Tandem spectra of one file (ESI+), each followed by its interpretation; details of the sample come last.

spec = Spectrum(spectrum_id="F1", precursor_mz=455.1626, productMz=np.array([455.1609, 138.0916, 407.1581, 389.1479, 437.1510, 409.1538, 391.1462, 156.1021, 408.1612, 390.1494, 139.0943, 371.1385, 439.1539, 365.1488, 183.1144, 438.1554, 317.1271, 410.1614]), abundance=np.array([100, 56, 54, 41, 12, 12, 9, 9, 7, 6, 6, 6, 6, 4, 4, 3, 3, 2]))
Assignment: Precursor loses H2O to 437.1510, CH4S to 407.1581, CH2O2 + H2O to 391.1462. By mass alone: 156.1021 C8H14NO2+, 138.0916 C8H12NO+. Observed at 181 s.

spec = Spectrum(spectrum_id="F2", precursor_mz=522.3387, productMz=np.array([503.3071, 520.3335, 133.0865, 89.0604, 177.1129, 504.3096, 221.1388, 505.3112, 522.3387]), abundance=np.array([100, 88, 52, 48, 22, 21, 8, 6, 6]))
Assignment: Ion formula probably C22H50NO12+. The selected precursor is its M+2 isotope peak. Observed at 180 s.

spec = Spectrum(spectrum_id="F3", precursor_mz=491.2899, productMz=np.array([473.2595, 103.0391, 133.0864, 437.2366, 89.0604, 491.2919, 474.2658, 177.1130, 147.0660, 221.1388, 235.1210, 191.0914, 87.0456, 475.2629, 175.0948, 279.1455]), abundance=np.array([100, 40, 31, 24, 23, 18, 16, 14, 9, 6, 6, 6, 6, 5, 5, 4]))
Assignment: By mass alone: 133.0864 C6H13O3+, 103.0391 C4H7O3+, 89.0604 C4H9O2+. Possible markers: 133.0864 (polyethylene glycol unit), 89.0604 (polyethylene glycol unit). Observed at 175 s.

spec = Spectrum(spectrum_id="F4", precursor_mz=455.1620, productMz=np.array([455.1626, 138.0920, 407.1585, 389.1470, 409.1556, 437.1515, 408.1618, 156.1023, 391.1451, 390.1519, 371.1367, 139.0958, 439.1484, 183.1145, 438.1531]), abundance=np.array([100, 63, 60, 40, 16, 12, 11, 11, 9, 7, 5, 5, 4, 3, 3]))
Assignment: Candidate ion formulas, none certain: C17H32N2O8PS+ (88% of fragment height); C22H28N2NaO5S+ (88% of fragment height). Precursor loses H2O to 437.1515, CH2O2 to 409.1556, CH4S to 407.1585, CH2O2 + H2O to 391.1451. By mass alone: 156.1023 C8H14NO2+, 138.0920 C8H12NO+. Observed at 180 s.

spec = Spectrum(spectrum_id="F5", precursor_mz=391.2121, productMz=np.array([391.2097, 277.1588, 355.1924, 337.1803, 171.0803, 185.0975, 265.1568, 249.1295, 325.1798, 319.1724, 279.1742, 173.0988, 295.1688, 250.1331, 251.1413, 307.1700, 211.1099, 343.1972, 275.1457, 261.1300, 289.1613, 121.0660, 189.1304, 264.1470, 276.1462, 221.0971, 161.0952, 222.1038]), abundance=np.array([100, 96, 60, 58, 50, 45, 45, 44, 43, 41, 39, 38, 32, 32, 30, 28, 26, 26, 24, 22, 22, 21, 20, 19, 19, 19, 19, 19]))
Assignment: Ion formula C22H31O6+; adduct and structure open. A better scan would help confirm this. Observed at 176 s.

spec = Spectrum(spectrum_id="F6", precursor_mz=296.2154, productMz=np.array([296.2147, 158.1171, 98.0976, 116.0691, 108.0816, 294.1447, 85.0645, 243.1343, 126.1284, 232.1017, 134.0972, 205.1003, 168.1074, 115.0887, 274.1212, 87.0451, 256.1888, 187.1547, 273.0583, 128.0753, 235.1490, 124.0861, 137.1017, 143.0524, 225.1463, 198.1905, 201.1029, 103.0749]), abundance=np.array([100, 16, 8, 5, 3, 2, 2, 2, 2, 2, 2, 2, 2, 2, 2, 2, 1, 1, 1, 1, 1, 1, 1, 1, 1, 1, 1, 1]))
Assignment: By mass alone: 134.0972 C9H12N+, 126.1284 C8H16N+, 108.0816 C7H10N+. Observed at 177 s.

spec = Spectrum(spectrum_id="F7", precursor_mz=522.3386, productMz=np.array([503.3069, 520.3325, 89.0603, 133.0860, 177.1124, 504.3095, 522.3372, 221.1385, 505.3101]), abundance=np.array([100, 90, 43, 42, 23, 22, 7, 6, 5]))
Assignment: Ion formula probably C22H50NO12+. The selected precursor is its M+2 isotope peak. Observed at 178 s.

spec = Spectrum(spectrum_id="F8", precursor_mz=285.0208, productMz=np.array([156.0113, 285.0207, 108.0445, 92.0487]), abundance=np.array([100, 58, 33, 17]), annotation=["C6H6NO2S+ (*S(=O)(=O)c1ccc(N)cc1)", "C10H10ClN4O2S+ (precursor)", "C6H6NO+", "C6H6N+ (*c1ccc(N)cc1)"])
Assignment: Likely Sulfachloropyridazine, Nc1ccc(S(=O)(=O)Nc2ccc(Cl)nn2)cc1 (C10H9ClN4O2S, [M+H]+). Likely class: Benzene and substituted derivatives. Observed at 181 s.
Chance of each structure for C10H9ClN4O2S [M+H]+: 0.88 Sulfachloropyridazine, Nc1ccc(S(=O)(=O)Nc2ccc(Cl)nn2)cc1 | 0.04 Sulfaclozine, Nc1ccc(S(=O)(=O)Nc2cncc(Cl)n2)cc1 | 0.08 other

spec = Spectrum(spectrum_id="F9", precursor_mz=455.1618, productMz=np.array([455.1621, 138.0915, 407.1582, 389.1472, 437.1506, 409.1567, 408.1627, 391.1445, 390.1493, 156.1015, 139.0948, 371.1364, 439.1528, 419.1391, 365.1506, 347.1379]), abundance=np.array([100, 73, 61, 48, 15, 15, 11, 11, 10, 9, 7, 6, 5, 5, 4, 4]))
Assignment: Candidate ion formulas, none certain: C17H32N2O8PS+ (87% of fragment height). Precursor loses H2O to 437.1506, CH2O2 to 409.1567, CH4S to 407.1582. By mass alone: 138.0915 C8H12NO+. Observed at 179 s.

spec = Spectrum(spectrum_id="F10", precursor_mz=323.1604, productMz=np.array([224.0926, 225.0962, 323.1628, 123.0455, 178.0880, 151.0770, 182.0802]), abundance=np.array([100, 16, 11, 10, 8, 5, 4]), annotation=["C11H14NO4+", "", "C16H23N2O5+ (precursor)", "", "", "", ""])
Assignment: Ion formula probably C16H23N2O5+. A better scan would help confirm this. Observed at 175 s.

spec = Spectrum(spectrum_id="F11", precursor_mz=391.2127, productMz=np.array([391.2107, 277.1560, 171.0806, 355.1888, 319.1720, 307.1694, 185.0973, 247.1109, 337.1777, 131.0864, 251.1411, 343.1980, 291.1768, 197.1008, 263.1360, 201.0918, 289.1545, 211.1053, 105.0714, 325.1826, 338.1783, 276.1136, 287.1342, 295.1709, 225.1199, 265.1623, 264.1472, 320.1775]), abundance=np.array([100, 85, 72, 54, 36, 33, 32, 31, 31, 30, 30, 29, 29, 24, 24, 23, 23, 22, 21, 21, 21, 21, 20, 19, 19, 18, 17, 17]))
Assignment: Ion formula probably C22H31O6+. Observed at 178 s.

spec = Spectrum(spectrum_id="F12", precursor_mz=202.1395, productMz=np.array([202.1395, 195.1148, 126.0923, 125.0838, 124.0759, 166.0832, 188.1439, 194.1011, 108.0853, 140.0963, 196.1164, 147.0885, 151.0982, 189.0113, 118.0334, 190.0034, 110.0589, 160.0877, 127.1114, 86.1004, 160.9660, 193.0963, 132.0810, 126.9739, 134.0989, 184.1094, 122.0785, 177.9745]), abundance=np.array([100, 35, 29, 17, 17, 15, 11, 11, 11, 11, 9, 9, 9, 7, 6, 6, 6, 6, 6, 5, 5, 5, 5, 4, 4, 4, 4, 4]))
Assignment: Unassigned. Observed at 183 s.

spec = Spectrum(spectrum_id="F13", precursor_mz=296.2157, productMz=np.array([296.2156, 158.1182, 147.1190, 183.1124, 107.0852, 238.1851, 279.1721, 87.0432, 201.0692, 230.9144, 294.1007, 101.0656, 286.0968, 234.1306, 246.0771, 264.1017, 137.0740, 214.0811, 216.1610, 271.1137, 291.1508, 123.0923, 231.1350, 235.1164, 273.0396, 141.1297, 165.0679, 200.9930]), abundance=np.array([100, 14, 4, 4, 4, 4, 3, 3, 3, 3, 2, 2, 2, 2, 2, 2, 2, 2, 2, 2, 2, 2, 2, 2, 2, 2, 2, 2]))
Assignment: By mass alone: 123.0923 C7H11N2+, 107.0852 C8H11+. Observed at 171 s.

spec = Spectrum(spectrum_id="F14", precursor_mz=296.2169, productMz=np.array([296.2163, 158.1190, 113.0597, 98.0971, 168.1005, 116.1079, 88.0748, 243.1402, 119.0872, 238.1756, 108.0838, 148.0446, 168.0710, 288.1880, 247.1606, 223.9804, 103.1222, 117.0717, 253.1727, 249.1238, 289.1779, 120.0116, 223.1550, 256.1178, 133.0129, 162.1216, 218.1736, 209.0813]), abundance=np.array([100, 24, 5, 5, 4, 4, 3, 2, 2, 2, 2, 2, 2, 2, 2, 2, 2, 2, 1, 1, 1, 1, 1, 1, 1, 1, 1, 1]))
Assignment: By mass alone: 98.0971 C6H12N+. Observed at 177 s.

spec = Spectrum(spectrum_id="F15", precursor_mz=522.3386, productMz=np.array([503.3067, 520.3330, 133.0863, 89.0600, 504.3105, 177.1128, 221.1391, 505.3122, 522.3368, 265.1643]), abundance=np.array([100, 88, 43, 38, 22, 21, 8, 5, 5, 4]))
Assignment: Ion formula probably C22H50NO12+. The selected precursor is its M+2 isotope peak. Observed at 179 s.

spec = Spectrum(spectrum_id="F16", precursor_mz=212.1286, productMz=np.array([212.1278, 124.0757, 138.0922, 149.0231, 125.0779, 194.1181, 150.0288, 126.0926, 176.1077, 96.0824]), abundance=np.array([100, 94, 20, 16, 11, 7, 6, 6, 4, 4]), annotation=["C11H18NO3+ (precursor)", "C7H10NO+", "C8H12NO+", "", "", "C11H16NO2+", "", "", "C11H14NO+", ""])
Assignment: Ion formula probably C11H18NO3+. A better scan would help confirm this. Observed at 172 s.

spec = Spectrum(spectrum_id="F17", precursor_mz=323.1607, productMz=np.array([182.0815, 164.0711, 124.0760, 136.0757, 183.0851, 138.0918, 165.0729, 323.1584]), abundance=np.array([100, 79, 38, 26, 9, 8, 6, 5]), annotation=["C9H12NO3+", "C9H10NO2+", "C7H10NO+", "C8H10NO+", "", "C8H12NO+", "", "C16H23N2O5+ (precursor)"])
Assignment: Ion formula probably C16H23N2O5+. Observed at 178 s.

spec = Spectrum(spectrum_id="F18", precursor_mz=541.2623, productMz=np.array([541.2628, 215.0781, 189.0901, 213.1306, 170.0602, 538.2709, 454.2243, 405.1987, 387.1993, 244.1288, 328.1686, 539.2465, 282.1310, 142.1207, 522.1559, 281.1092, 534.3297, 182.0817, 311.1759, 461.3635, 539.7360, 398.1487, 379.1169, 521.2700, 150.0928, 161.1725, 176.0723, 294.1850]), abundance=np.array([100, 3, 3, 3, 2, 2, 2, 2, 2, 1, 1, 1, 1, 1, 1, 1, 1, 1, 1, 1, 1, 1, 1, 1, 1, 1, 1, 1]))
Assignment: Ion formula probably C22H46KO12+. A better scan would help confirm this. Observed at 178 s.

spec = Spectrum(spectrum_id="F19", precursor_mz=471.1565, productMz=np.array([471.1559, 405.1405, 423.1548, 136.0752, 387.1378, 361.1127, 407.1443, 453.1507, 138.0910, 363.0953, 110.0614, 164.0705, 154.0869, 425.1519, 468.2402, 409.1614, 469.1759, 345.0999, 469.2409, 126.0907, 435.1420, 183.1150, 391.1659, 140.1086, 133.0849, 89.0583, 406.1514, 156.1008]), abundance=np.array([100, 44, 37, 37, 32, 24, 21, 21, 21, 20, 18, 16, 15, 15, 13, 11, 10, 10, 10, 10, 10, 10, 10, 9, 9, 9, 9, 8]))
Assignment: Precursor loses CH2O2 to 425.1519, CH4S to 423.1548. By mass alone: 154.0869 C8H12NO2+. Observed at 172 s.

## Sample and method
Organism or sample type: Homo sapiens
MS platform: maXis
Study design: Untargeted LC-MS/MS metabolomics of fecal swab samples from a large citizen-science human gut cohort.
Material: feces
Extract: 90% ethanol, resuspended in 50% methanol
Dataset: AmericanGut3K dataset
